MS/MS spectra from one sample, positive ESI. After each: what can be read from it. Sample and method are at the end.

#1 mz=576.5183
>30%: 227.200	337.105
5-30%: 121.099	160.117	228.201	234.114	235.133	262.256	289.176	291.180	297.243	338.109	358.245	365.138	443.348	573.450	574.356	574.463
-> Composition C33H70NO6+; not identified further. This scan alone may not settle the call. Retention time: 12.0 min.

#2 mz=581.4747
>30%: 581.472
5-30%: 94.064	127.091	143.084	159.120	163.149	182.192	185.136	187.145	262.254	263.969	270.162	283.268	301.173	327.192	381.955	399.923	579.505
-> Best ion formula, uncertain: C33H66NaO6+. Another ion of the same compound would help confirm this. Retention time: 12.0 min.

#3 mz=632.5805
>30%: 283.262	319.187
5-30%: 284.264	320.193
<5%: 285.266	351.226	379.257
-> Tentatively CCCCCCCCCCCCCCCC(=O)OCCOCCOCCOCCOCCCCCCCCCCCCC or a related isomer (C37H74O6, [M+NH4]+). Likely class: Fatty Acyls. Retention time: 12.1 min.
Peak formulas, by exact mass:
283.262 = C18H35O2+
Possible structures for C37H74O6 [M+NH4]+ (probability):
0.39 CCCCCCCCCCCCCCCC(=O)OCCOCCOCCOCCOCCCCCCCCCCCCC
0.61 not listed

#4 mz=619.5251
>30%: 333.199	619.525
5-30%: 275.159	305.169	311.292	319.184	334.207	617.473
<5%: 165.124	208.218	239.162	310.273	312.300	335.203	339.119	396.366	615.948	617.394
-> Best ion formula, uncertain: C37H72NaO5+. Another ion of the same compound would help confirm this. Retention time: 12.1 min.

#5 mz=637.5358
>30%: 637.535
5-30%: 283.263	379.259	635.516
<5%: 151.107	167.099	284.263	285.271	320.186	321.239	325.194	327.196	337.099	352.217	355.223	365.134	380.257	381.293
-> Best ion formula, uncertain: C39H73O6+. This scan alone may not settle the call. Retention time: 12.1 min.

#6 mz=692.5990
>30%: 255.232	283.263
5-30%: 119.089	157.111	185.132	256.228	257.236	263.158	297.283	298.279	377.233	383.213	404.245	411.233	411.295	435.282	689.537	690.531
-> Tentative formulas, best first: C39H82NO8+, score 0.20. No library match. Retention time: 12.2 min.

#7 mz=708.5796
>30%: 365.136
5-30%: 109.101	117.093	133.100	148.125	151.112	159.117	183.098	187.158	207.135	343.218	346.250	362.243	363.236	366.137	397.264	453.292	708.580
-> Small ions: 159.117 C12H15+, 109.101 C8H13+. Formula: undetermined. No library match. Retention time: 12.2 min.

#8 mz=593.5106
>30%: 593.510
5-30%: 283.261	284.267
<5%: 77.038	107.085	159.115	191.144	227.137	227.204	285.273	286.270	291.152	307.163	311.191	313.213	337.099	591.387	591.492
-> Best ion formula, uncertain: C35H70NaO5+. Another ion of the same compound would help confirm this. Retention time: 12.2 min.

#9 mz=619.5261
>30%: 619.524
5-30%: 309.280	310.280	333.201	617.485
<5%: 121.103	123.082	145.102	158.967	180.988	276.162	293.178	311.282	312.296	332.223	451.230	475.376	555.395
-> Best ion formula, uncertain: C39H71O5+. This scan alone may not settle the call. Retention time: 12.3 min.

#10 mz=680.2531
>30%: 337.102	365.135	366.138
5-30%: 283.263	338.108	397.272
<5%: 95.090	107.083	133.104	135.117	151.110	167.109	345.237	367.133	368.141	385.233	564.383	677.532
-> Tentative formulas, best first: C30H43NNaO15+, score 0.09. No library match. Retention time: 12.3 min.

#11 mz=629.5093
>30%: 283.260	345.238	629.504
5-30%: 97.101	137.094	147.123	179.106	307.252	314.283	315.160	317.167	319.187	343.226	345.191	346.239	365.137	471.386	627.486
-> Small ions: 147.123 C5H15N4O+, 97.101 C7H13+. Formula: undetermined. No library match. Retention time: 12.3 min.

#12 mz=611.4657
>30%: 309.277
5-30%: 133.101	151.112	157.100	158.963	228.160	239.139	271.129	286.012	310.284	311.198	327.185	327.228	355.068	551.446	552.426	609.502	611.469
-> Best ion formula, uncertain: C39H63O5+. This scan alone may not settle the call. Retention time: 12.3 min.
Peak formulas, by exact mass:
611.469 = precursor
551.446 = C37H59O3+ loss of C2H4O2
311.198 = C21H27O2+
309.277 = C20H37O2+
157.100 = C12H13+
151.112 = C10H15O+
133.101 = C10H13+

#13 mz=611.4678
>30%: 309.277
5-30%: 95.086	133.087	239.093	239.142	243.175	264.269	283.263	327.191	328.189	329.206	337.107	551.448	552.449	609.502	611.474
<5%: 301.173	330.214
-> Best ion formula, uncertain: C39H63O5+. This scan alone may not settle the call. Retention time: 12.4 min.
Peak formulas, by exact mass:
309.277 = C20H37O2+
283.263 = C18H35O2+
243.175 = C17H23O+
239.142 = C17H19O+
95.086 = C7H11+

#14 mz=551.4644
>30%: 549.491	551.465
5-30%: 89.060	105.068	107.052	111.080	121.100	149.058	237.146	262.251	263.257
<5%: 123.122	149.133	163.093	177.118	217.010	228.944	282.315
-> Best ion formula, uncertain: C32H64NaO5+. Another ion of the same compound would help confirm this. Retention time: 12.4 min.

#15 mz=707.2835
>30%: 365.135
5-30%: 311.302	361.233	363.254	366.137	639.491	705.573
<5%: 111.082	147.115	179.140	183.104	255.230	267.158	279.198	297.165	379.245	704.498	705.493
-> Best ion formula, uncertain: C40H44NaO10+. This scan alone may not settle the call. Retention time: 12.4 min.
Peak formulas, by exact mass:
365.135 = C20H22NaO5+
361.233 = C20H34NaO4+
297.165 = C14H26NaO5+
267.158 = C15H23O4+
255.230 = C16H31O2+

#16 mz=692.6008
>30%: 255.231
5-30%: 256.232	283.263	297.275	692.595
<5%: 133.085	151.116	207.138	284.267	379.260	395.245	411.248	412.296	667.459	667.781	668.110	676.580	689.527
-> Tentative formulas, best first: C39H82NO8+, score 0.51. Under C39H82NO8+: fragment formulas: 283.263 C18H35O2+, 255.231 C16H31O2+. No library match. Retention time: 12.4 min.

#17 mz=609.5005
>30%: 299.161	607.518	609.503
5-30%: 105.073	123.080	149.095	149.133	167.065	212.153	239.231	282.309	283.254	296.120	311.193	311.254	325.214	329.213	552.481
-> Small ions: 149.133 C11H17+, 123.080 C8H11O+. Formula: undetermined. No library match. Retention time: 12.5 min.

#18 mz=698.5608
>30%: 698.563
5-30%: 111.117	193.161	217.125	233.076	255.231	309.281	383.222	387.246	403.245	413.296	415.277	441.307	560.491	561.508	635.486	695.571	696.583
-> Small ions: 111.117 C8H15+. Formula: undetermined. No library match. Retention time: 12.5 min.

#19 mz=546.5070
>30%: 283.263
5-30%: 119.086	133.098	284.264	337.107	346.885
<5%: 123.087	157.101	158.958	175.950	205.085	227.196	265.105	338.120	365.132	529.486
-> Tentative formulas, best first: C32H68NO5+, score 0.22. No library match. Retention time: 12.5 min.

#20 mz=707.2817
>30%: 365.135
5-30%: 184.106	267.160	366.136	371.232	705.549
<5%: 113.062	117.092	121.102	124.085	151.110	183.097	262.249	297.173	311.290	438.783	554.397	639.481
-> Best ion formula, uncertain: C40H44NaO10+. Retention time: 12.5 min.
Peak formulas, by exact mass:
371.232 = C25H32NaO+
365.135 = C20H22NaO5+
267.160 = C15H23O4+
151.110 = C8H16NaO+

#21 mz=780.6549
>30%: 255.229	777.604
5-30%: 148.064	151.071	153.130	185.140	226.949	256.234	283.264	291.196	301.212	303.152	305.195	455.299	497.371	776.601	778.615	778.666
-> Formula: undetermined. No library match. Retention time: 12.5 min.

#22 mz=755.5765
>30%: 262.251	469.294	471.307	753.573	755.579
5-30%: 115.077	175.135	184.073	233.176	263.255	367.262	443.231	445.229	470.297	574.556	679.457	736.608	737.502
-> Formula: undetermined. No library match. Retention time: 12.5 min.

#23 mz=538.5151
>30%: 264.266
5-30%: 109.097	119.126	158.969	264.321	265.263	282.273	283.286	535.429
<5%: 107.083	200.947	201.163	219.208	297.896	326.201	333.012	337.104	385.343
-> Best ion formula, uncertain: C34H68NO3+. Retention time: 12.5 min.

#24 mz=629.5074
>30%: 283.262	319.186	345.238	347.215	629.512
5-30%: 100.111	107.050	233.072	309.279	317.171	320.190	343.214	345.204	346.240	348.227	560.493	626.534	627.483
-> Best ion formula, uncertain: C38H70NaO5+. Another ion of the same compound would help confirm this. Retention time: 12.5 min.
Peak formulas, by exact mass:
629.512 = precursor
345.238 = C20H34NaO3+
319.186 = C17H28NaO4+
317.171 = C17H26NaO4+
309.279 = C20H37O2+
283.262 = C18H35O2+

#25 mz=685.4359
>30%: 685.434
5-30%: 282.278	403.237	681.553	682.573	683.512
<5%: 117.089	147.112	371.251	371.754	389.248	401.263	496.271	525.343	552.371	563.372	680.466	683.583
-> Best ion formula, uncertain: C42H63NaO4P+. Another ion of the same compound would help confirm this. Retention time: 12.6 min.

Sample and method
Organism or sample type: Homo sapiens
Mass spectrometer: maXis
Study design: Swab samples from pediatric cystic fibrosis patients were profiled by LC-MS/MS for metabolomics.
Clinical group: pediatric cystic fibrosis
Method: maXis LC-MS/MS
Title: Pediatric CF samples
